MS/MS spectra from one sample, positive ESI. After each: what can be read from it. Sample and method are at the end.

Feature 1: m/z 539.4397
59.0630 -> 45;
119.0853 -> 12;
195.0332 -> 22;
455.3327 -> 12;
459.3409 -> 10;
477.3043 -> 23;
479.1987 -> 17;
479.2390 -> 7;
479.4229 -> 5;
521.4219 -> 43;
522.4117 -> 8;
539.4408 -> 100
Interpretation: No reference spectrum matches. No formula scored well. Neutral losses: C2H4O2 to 479.4229. Fragments with one fitting formula: 119.0853 C9H11+. Observed at 3.5 min.

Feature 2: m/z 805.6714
184.0732 -> 17 C5H15NO4P+;
185.0762 -> 1;
622.4919 -> 1;
622.6069 -> 1;
664.5916 -> 1;
746.4879 -> 1;
746.6038 -> 3 C42H85NO7P+ (loss of C3H9N);
747.6059 -> 20 C41H84N2O7P+ (loss of C4H10);
763.5832 -> 1;
773.6714 -> 1;
774.6427 -> 1 C44H89NO7P+ (loss of CH5N);
788.6179 -> 3;
789.6175 -> 2;
795.6321 -> 2;
796.6381 -> 1;
798.6483 -> 1;
799.6625 -> 2;
800.6627 -> 1;
800.7137 -> 1;
805.6610 -> 100
Interpretation: Ion formula probably C45H94N2O7P+. Observed at 7.6 min.

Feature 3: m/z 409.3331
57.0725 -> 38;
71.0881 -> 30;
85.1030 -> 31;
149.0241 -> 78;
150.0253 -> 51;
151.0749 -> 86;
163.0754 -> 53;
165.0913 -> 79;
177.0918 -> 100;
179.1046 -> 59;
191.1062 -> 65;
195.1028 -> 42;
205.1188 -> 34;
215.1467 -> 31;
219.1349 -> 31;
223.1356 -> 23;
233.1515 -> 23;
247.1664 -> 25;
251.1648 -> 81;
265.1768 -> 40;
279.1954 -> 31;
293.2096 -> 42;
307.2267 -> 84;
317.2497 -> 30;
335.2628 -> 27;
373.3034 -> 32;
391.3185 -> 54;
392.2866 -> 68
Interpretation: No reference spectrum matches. No formula scored well. Observed at 5.1 min.

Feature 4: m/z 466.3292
155.0105 -> 1;
294.3161 -> 37 C20H40N+;
312.3261 -> 15 C20H42NO+;
385.3510 -> 1;
392.2888 -> 5;
403.3590 -> 4;
431.3520 -> 6;
448.3154 -> 13;
449.3575 -> 2;
466.3271 -> 100 C23H49NO6P+ precursor
Interpretation: Likely the lipid LPE O-18:1 (C23H48NO6P, [M+H]+). This scan alone may not settle the call. Observed at 3.0 min.

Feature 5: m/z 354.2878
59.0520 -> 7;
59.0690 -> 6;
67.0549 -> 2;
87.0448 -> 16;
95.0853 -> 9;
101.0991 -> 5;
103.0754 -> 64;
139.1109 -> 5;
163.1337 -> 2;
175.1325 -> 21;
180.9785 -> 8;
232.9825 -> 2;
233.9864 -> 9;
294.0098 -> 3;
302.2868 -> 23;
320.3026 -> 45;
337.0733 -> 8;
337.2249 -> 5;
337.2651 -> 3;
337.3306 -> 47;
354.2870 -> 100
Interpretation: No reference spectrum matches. No formula scored well. Neutral losses: H2S to 320.3026. Fragments with one fitting formula: 95.0853 C7H11+, 87.0448 C4H7O2+. Observed at 4.0 min.

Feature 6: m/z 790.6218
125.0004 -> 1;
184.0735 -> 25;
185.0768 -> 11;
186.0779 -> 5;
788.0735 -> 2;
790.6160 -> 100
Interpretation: Likely the lipid PC 36:1 (C44H86NO8P, [M+H]+). The selected precursor is its M+2 isotope peak. Observed at 7.4 min.

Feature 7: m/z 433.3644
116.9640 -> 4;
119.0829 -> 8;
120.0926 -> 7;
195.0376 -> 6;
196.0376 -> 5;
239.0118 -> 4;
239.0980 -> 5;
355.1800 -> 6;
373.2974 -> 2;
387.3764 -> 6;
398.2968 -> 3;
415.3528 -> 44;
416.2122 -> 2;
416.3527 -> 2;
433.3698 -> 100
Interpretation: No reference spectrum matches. Candidate ion formulas, none certain: C23H49N2O5+, score 0.26. Observed at 3.3 min.

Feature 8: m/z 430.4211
57.0731 -> 3;
71.0874 -> 3;
83.0863 -> 3;
121.1030 -> 3;
135.1162 -> 4;
139.1118 -> 2;
149.1329 -> 4;
153.1281 -> 3;
163.1474 -> 3;
167.1444 -> 3;
177.1633 -> 2;
191.1792 -> 2;
195.1721 -> 3;
223.2045 -> 2;
233.2267 -> 3;
241.2164 -> 3;
255.2350 -> 3;
269.2448 -> 4;
297.2809 -> 4;
307.3054 -> 2;
311.2931 -> 5;
339.2893 -> 18;
359.3661 -> 16 C26H47+ (loss of H9NO3);
377.3793 -> 39 C26H49O+ (loss of 2 H2O + NH3);
395.3878 -> 100 C26H51O2+ (loss of H2O + NH3);
413.3242 -> 7;
413.3609 -> 3;
430.4256 -> 8 C26H56NO3+ precursor
Interpretation: C26H56NO3+; most likely C26H52O3 as [M+NH4]+. No structure assigned. Observed at 3.9 min.
Candidates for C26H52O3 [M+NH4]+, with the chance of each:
  16-hydroxyhexacosanoic acid, CCCCCCCCCCC(O)CCCCCCCCCCCCCCC(=O)O, p=0.05
  17-hydroxyhexacosanoic acid, CCCCCCCCCC(O)CCCCCCCCCCCCCCCC(=O)O, p=0.04
  15-hydroxyhexacosanoic acid, CCCCCCCCCCCC(O)CCCCCCCCCCCCCC(=O)O, p=0.04
  14-hydroxyhexacosanoic acid, CCCCCCCCCCCCC(O)CCCCCCCCCCCCC(=O)O, p=0.04
  20-hydroxyhexacosanoic acid, CCCCCCC(O)CCCCCCCCCCCCCCCCCCC(=O)O, p=0.04
  something else, p=0.79

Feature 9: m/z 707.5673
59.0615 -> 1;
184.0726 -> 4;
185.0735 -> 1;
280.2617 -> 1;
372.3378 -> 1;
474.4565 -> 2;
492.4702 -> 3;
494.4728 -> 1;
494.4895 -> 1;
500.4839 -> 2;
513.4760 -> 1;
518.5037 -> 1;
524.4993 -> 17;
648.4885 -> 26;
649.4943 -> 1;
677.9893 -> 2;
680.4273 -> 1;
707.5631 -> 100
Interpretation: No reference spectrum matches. Candidate ion formulas, none certain: C38H80N2O7P+, score 0.21. Observed at 5.4 min.

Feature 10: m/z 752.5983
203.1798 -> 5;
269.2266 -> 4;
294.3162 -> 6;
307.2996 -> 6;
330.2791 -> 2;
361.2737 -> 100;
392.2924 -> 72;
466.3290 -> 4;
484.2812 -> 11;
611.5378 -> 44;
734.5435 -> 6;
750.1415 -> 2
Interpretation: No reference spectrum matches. Candidate ion formulas, none certain: C44H82NO8+, score 0.33; C42H83NNaO8+, score 0.11. Observed at 7.4 min.

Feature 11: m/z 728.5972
236.2372 -> 6 C16H30N+;
252.2676 -> 2;
264.2682 -> 29 C18H34N+;
282.2807 -> 3;
337.2727 -> 6 C21H37O3+;
338.2767 -> 12;
339.2807 -> 8;
390.2708 -> 3;
391.2794 -> 6;
392.2798 -> 3;
518.5258 -> 2;
530.5270 -> 11 C36H68NO+;
532.5382 -> 3;
548.5372 -> 46 C36H70NO2+;
566.5456 -> 6;
585.5193 -> 6;
586.5302 -> 6;
587.5291 -> 51 C35H71O6+;
710.5887 -> 100;
711.5101 -> 3
Interpretation: The ion is C42H82NO8+. Observed at 6.9 min.

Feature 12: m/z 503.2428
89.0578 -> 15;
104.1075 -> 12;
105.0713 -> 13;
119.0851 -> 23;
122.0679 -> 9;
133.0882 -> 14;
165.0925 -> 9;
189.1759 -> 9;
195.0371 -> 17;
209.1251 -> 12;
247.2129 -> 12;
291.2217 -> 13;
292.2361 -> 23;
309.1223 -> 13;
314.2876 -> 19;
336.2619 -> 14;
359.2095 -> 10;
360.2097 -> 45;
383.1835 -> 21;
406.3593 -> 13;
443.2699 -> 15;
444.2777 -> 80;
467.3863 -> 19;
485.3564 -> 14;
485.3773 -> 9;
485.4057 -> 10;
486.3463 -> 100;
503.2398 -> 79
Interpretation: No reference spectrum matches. No formula scored well. Fragments with one fitting formula: 119.0851 C9H11+, 104.1075 C5H14NO+. Observed at 1.8 min.

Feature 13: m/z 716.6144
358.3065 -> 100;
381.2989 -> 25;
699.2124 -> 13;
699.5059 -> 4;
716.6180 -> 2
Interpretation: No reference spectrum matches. Candidate ion formulas, none certain: C45H82NO5+, score 0.25. Observed at 3.9 min.

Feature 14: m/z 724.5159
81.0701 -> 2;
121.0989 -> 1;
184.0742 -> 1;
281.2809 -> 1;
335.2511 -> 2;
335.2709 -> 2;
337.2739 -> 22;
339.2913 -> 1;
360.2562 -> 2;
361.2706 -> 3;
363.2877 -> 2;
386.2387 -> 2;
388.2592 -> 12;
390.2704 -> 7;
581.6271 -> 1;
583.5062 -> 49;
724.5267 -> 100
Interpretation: Ion formula probably C41H73NO7P+. The selected precursor is its M+2 isotope peak. Observed at 6.5 min.

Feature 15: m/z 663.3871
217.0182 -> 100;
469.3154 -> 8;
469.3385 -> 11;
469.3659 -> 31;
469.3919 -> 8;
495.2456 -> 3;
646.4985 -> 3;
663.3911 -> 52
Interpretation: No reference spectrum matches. Candidate ion formulas, none certain: C31H60NaO13+, score 0.16. Observed at 5.6 min.

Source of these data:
Organism: Homo sapiens
Sample: clinical group: healthy control; method: positive mode QTOF; material: fasted plasma
Project: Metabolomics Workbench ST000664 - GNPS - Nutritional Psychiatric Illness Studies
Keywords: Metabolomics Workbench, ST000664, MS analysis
